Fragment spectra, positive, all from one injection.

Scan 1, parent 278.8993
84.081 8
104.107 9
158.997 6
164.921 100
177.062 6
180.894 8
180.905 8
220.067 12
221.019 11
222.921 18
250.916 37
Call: Not annotated. Eluted at 14 s.

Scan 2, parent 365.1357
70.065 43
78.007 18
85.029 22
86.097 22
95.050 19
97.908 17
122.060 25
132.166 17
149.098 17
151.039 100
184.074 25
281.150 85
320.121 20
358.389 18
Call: Fragments with one fitting formula: 122.060 C7H8NO+, 86.097 C5H12N+, 85.029 C4H5O2+, 70.065 C4H8N+. Eluted at 33 s.

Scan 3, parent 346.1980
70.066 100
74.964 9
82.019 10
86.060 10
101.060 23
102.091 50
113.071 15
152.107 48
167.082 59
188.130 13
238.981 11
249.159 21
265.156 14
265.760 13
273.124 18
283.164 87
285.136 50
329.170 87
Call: Fragments with one fitting formula: 167.082 C8H11N2O2+, 152.107 C9H14NO+, 113.071 C5H9N2O+, 102.091 C5H12NO+, 101.060 C5H9O2+, 86.060 C4H8NO+, 70.066 C4H8N+. Eluted at 57 s.

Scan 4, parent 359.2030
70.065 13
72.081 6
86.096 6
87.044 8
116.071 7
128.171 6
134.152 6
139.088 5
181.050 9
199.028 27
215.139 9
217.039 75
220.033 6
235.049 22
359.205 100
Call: Fragments with one fitting formula: 116.071 C5H10NO2+, 87.044 C4H7O2+, 86.096 C5H12N+, 72.081 C4H10N+, 70.065 C4H8N+. Eluted at 116 s.

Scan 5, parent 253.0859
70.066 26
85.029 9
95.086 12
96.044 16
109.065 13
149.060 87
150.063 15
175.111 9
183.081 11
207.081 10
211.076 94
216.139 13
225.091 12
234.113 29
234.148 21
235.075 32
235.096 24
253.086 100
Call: Losses from the precursor: H2O to 235.075, CO to 225.091, C2H2O to 211.076, CH2O2 to 207.081. Fragments with one fitting formula: 96.044 C5H6NO+, 95.086 C7H11+, 85.029 C4H5O2+, 70.066 C4H8N+. Eluted at 151 s.

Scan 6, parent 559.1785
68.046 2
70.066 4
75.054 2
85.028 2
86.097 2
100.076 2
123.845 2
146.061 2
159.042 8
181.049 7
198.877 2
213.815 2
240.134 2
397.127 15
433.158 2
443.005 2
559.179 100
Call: Losses from the precursor: C6H10O5 to 397.127. Fragments with one fitting formula: 100.076 C5H10NO+, 86.097 C5H12N+, 85.028 C4H5O2+, 70.066 C4H8N+. Eluted at 183 s.

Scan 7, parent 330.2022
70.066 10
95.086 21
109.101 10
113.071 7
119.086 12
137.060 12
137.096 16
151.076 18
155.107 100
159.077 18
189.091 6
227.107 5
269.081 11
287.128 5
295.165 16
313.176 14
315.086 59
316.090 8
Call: Tentatively 5-(carbamoylamino)-2-(8-oxononanoylamino)pentanoic acid, CC(=O)CCCCCCC(=O)NC(CCCNC(N)=O)C(=O)O or a related isomer (C15H27N3O5, [M+H]+). Eluted at 196 s.
Structure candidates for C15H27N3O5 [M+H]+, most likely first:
- 5-(carbamoylamino)-2-(8-oxononanoylamino)pentanoic acid, CC(=O)CCCCCCC(=O)NC(CCCNC(N)=O)C(=O)O 13%
- something else 87%
Peak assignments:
- 313.176 = C15H25N2O5+ loss of NH3
- 295.165 = C15H23N2O4+ loss of H2O + NH3
- 189.091 = C12H13O2+ loss of C3H15N3O3
- 159.077 = C6H11N2O3+ loss of C9H17NO2
- 155.107 = C9H15O2+ loss of C6H13N3O3
- 151.076 = C9H11O2+ loss of C6H17N3O3
- 137.096 = C9H13O+ loss of C6H15N3O4
- 137.060 = C8H9O2+ loss of C7H19N3O3
- 119.086 = C9H11+
- 113.071 = C5H9N2O+
- 109.101 = C8H13+
- 95.086 = C7H11+
- 70.066 = C4H8N+

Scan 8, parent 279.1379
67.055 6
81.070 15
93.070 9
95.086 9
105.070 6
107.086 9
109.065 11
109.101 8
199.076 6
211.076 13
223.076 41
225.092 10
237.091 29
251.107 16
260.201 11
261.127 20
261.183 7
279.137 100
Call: Ion C19H19O2+, likely [M+H]+ of C19H18O2; structure open. Eluted at 243 s.
Structure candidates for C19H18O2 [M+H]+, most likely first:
- Oc1ccc2cc1-c1cc(ccc1O)CCC=CC=CC2 12%
- something else 88%
Peak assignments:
- 279.137 = C19H19O2+ (precursor)
- 251.107 = C17H15O2+ loss of C2H4
- 237.091 = C16H13O2+ loss of C3H6
- 225.092 = C15H13O2+ loss of C4H6
- 223.076 = C15H11O2+ loss of C4H8
- 211.076 = C14H11O2+ loss of C5H8
- 199.076 = C13H11O2+ loss of C6H8
- 109.101 = C8H13+ loss of C11H6O2
- 109.065 = C7H9O+ loss of C12H10O
- 107.086 = C8H11+ loss of C11H8O2
- 105.070 = C8H9+ loss of C11H10O2
- 95.086 = C7H11+ loss of C12H8O2
- 93.070 = C7H9+ loss of C12H10O2
- 81.070 = C6H9+ loss of C13H10O2
- 67.055 = C5H7+

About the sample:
Species: Homo sapiens
Instrument: Q Exactive
Study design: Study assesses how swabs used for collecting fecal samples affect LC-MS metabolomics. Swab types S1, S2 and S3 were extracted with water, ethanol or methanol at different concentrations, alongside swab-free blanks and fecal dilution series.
Method: C18 RP-UHPLC Q Exactive positive
Swab type: S3
Extract: 90% methanol
Material: feces
Project: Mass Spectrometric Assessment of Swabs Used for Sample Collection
